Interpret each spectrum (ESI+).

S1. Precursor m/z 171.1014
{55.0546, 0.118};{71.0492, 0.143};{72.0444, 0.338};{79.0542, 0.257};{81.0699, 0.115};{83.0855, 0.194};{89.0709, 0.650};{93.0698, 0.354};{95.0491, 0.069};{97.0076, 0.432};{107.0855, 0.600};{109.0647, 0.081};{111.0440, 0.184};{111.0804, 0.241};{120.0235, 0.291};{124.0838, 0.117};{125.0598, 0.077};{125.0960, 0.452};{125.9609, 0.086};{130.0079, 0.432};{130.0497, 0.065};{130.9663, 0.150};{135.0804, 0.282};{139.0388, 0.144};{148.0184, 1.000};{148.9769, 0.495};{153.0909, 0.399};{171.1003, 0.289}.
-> Likely formula C9H14O3 ([M+H]+, ion C9H15O3+). It comes off at 2.5 min.

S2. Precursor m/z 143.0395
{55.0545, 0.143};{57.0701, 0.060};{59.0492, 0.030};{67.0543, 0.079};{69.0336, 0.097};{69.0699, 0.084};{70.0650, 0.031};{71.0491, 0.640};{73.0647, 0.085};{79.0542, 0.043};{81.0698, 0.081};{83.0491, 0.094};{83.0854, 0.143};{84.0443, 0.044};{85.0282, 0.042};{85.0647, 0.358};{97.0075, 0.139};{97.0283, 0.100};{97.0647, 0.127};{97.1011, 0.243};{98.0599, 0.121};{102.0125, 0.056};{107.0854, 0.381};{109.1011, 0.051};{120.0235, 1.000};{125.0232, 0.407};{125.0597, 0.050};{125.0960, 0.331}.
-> Small ions: 98.0599 C5H8NO+, 97.0647 C6H9O+, 83.0491 C5H7O+, 81.0698 C6H9+, 71.0491 C4H7O+, 69.0699 C5H9+, 69.0336 C4H5O+, 67.0543 C5H7+. No formula scored well. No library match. It comes off at 2.7 min.

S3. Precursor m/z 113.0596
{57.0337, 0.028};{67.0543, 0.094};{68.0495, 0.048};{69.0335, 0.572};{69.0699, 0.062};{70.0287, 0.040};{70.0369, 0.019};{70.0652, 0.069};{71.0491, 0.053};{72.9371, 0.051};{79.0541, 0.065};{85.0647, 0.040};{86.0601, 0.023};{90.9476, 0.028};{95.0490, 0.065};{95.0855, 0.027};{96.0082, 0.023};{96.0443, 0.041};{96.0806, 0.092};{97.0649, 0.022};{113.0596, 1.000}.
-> Neutral losses: H2O to 95.0490, CO2 to 69.0699, CH2O2 to 67.0543. Small ions: 95.0490 C6H7O+, 85.0647 C5H9O+, 79.0541 C6H7+, 71.0491 C4H7O+, 70.0287 C3H4NO+, 69.0699 C5H9+, 69.0335 C4H5O+, 68.0495 C4H6N+, 67.0543 C5H7+. No formula scored well. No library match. It comes off at 2.6 min.

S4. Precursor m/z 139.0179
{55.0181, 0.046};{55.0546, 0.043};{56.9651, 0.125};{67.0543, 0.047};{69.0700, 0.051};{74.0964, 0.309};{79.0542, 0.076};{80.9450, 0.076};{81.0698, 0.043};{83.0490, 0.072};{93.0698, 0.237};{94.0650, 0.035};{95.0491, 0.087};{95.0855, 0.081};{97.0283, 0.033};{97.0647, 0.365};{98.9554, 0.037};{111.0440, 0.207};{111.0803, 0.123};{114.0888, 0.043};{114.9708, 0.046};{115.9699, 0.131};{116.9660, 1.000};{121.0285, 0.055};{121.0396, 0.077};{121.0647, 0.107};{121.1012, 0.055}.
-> No formula scored well. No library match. It comes off at 2.5 min.

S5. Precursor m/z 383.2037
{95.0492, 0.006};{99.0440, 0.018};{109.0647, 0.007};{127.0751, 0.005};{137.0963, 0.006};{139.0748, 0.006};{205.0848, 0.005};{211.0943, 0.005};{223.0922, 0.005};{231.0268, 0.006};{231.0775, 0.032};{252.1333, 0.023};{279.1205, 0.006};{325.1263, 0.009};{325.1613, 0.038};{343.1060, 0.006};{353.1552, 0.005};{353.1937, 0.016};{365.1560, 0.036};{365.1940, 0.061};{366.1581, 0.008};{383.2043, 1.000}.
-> Likely formula C18H32O7 ([M+Na]+, ion C18H32NaO7+). It comes off at 2.5 min.
Annotated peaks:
  95.0492: C6H7O+
  99.0440: C5H7O2+
  109.0647: C7H9O+
  127.0751: C7H11O2+
  137.0963: C9H13O+
  139.0748: C8H11O2+
  205.0848: C12H13O3+
  211.0943: C9H16NaO4+
  279.1205: C13H20NaO5+
  325.1263: C14H22NaO7+
  325.1613: C15H26NaO6+
  353.1937: C17H30NaO6+
  365.1940: C18H30NaO6+
  383.2043: C18H32NaO7+ (precursor)

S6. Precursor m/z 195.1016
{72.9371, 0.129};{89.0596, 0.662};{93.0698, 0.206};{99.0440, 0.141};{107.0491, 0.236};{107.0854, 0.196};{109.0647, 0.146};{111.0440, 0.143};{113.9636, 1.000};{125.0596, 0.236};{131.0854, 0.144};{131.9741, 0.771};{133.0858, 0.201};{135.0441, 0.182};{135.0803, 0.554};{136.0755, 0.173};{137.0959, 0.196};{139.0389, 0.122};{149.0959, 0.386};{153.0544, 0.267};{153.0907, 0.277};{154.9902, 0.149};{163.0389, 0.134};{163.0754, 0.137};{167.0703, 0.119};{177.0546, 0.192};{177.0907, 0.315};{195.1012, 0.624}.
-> Likely formula C11H14O3 ([M+H]+, ion C11H15O3+). It comes off at 2.6 min.
Annotated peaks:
  93.0698: C7H9+
  99.0440: C5H7O2+
  107.0491: C7H7O+
  107.0854: C8H11+
  109.0647: C7H9O+
  111.0440: C6H7O2+
  125.0596: C7H9O2+
  131.0854: C10H11+
  135.0441: C8H7O2+
  135.0803: C9H11O+
  137.0959: C9H13O+
  139.0389: C7H7O3+
  149.0959: C10H13O+
  153.0544: C8H9O3+
  153.0907: C9H13O2+
  163.0754: C10H11O2+
  167.0703: C9H11O3+
  177.0907: C11H13O2+
  195.1012: C11H15O3+ (precursor)

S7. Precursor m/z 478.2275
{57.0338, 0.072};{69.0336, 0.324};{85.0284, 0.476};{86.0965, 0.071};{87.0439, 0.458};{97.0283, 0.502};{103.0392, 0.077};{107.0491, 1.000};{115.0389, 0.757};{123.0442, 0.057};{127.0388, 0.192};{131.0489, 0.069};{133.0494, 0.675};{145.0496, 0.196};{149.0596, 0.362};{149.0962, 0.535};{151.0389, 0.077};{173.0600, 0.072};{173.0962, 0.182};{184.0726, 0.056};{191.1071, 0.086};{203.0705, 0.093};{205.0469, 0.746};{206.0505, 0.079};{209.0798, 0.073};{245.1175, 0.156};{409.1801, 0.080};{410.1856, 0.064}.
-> Tentatively CC(CCc1ccc(O)cc1)OC1OC(COC2OCC(O)(CO)C2O)C(O)C(O)C1O or a related isomer (C21H32O11, [M+NH4]+). Class: Fatty Acyls. It comes off at 2.5 min.
Annotated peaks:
  57.0338: C3H5O+
  69.0336: C4H5O+
  85.0284: C4H5O2+
  87.0439: C4H7O2+
  97.0283: C5H5O2+
  103.0392: C4H7O3+
  107.0491: C7H7O+
  115.0389: C5H7O3+
  123.0442: C7H7O2+
  127.0388: C6H7O3+
  131.0489: C9H7O+
  133.0494: C5H9O4+
  145.0496: C6H9O4+
  149.0596: C9H9O2+
  149.0962: C10H13O+
  151.0389: C8H7O3+
  173.0600: C11H9O2+
  173.0962: C12H13O+
  191.1071: C12H15O2+
  203.0705: C12H11O3+
  209.0798: C11H13O4+
  245.1175: C15H17O3+
Structure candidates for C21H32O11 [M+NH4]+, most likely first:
  0.17 CC(CCc1ccc(O)cc1)OC1OC(COC2OCC(O)(CO)C2O)C(O)C(O)C1O
  0.83 none of these

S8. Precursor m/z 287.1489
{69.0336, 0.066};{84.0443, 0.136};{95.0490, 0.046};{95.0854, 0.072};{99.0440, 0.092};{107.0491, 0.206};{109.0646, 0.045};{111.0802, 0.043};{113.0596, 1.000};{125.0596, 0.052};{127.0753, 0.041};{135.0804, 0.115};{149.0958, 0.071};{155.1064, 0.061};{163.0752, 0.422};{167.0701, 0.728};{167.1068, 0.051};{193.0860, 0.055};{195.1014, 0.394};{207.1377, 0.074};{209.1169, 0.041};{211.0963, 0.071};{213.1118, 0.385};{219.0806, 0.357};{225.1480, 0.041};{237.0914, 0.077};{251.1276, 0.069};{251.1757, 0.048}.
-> Ion formula probably C14H23O6+. It comes off at 2.9 min.
Annotated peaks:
  69.0336: C4H5O+
  95.0490: C6H7O+
  95.0854: C7H11+
  99.0440: C5H7O2+
  107.0491: C7H7O+
  109.0646: C7H9O+
  111.0802: C7H11O+
  113.0596: C6H9O2+
  125.0596: C7H9O2+
  127.0753: C7H11O2+
  135.0804: C9H11O+
  149.0958: C10H13O+
  155.1064: C9H15O2+
  167.0701: C9H11O3+
  167.1068: C10H15O2+
  193.0860: C11H13O3+
  195.1014: C11H15O3+
  207.1377: C13H19O2+
  209.1169: C12H17O3+
  211.0963: C11H15O4+
  213.1118: C11H17O4+
  225.1480: C13H21O3+
  251.1276: C14H19O4+
Structure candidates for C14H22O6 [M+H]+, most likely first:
  0.11 C=C(C)C(=O)OCCOCCOCCOC(=O)C(=C)C
  0.89 none of these

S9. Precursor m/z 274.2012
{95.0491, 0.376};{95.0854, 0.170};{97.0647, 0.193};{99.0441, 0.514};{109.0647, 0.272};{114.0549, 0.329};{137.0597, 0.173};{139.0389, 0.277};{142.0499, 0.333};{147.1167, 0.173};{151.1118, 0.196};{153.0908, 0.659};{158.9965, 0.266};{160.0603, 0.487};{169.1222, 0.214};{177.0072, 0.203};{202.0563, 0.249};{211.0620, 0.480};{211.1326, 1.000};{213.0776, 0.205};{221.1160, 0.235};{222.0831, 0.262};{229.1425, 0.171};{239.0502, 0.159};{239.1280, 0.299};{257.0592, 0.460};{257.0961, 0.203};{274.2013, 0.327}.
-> Ion formula probably C14H28NO4+. It comes off at 2.5 min.
Annotated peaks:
  95.0491: C6H7O+
  95.0854: C7H11+
  97.0647: C6H9O+
  99.0441: C5H7O2+
  109.0647: C7H9O+
  137.0597: C8H9O2+
  139.0389: C7H7O3+
  147.1167: C11H15+
  160.0603: C6H10NO4+
  169.1222: C10H17O2+
  211.1326: C12H19O3+
  229.1425: C12H21O4+
  274.2013: C14H28NO4+ (precursor)

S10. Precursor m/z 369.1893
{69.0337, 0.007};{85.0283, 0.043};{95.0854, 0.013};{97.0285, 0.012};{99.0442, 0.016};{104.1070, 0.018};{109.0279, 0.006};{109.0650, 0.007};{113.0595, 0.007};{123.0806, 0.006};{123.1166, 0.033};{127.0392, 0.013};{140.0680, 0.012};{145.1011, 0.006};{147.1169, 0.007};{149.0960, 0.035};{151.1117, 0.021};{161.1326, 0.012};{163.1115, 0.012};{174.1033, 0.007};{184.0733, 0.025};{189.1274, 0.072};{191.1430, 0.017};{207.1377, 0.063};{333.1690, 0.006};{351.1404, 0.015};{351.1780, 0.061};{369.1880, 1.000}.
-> Neutral losses: H2O to 351.1780, C6H10O5 to 207.1377. Small ions: 163.1115 C11H15O+, 161.1326 C12H17+, 151.1117 C10H15O+, 149.0960 C10H13O+, 147.1169 C11H15+, 145.1011 C11H13+, 127.0392 C6H7O3+, 123.1166 C9H15+, 113.0595 C6H9O2+, 109.0650 C7H9O+, 109.0279 C6H5O2+, 104.1070 C5H14NO+, 99.0442 C5H7O2+, 97.0285 C5H5O2+, 95.0854 C7H11+, 85.0283 C4H5O2+, 69.0337 C4H5O+. Possible markers: 104.1070 (choline). No formula scored well. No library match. It comes off at 2.5 min.

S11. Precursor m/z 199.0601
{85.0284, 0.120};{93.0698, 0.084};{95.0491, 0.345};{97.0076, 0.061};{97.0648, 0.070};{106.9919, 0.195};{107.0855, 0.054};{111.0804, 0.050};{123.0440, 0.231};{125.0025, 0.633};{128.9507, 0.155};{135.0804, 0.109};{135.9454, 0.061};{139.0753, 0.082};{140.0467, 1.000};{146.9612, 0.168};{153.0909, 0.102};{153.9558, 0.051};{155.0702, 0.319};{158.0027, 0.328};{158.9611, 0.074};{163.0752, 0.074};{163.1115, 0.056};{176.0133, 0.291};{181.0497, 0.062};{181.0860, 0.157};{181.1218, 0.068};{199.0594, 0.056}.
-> Likely formula C9H10O5 ([M+H]+, ion C9H11O5+). It comes off at 2.7 min.

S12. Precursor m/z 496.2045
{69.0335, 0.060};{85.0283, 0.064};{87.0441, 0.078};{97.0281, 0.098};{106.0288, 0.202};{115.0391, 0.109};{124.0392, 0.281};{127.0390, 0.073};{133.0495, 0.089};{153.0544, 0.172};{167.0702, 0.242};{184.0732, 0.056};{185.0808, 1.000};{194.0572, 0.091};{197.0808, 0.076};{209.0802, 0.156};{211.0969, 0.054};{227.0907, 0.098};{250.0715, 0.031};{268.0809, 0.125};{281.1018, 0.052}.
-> Small ions: 167.0702 C9H11O3+, 153.0544 C8H9O3+, 133.0495 C5H9O4+, 127.0390 C6H7O3+, 124.0392 C6H6NO2+, 115.0391 C5H7O3+, 97.0281 C5H5O2+, 87.0441 C4H7O2+, 85.0283 C4H5O2+, 69.0335 C4H5O+. No formula scored well. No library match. It comes off at 2.5 min.

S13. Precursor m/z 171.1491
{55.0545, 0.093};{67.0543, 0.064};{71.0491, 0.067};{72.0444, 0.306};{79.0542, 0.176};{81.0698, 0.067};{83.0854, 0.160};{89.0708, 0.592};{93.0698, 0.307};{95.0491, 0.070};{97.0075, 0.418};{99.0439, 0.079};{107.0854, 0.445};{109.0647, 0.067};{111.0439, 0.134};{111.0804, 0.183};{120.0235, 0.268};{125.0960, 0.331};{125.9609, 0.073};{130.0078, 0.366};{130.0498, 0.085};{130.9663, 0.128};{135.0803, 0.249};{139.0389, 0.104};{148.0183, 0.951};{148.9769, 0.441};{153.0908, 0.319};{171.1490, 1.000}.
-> Ion formula probably C9H19N2O+. A better scan would help confirm this. It comes off at 2.6 min.

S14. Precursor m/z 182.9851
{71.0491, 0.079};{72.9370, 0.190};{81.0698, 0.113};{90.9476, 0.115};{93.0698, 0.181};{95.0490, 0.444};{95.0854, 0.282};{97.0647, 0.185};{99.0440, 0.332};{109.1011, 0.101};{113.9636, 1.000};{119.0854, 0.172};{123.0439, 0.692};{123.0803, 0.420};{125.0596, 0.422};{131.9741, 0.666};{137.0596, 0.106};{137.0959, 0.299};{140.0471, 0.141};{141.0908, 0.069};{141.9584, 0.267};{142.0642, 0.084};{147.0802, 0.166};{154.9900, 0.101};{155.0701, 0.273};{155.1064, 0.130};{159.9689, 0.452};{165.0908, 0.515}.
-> Likely iron adduct ion: FeC5H7N2O2+. It comes off at 2.6 min.

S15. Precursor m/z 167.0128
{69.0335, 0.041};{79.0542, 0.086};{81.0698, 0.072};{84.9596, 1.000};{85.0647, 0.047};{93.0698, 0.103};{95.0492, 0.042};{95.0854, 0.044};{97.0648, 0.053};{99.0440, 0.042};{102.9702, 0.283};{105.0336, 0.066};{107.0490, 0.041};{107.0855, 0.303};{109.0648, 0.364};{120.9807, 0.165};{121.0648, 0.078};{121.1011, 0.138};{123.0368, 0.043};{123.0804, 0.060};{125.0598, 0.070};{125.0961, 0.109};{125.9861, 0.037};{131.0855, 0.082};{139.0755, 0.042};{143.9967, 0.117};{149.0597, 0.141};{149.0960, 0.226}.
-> Likely calcium adduct ion: CaC5H7N2O2+. It comes off at 2.5 min.

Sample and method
Source given for the study: built environment
MS platform: Q Exactive
Setting: teaching building
Method: C18 positive ESI Q Exactive Plus
Material: metal surface swab
Extract: 50% ethanol
Surface location: WomensRestroom_DoorHandle
Title: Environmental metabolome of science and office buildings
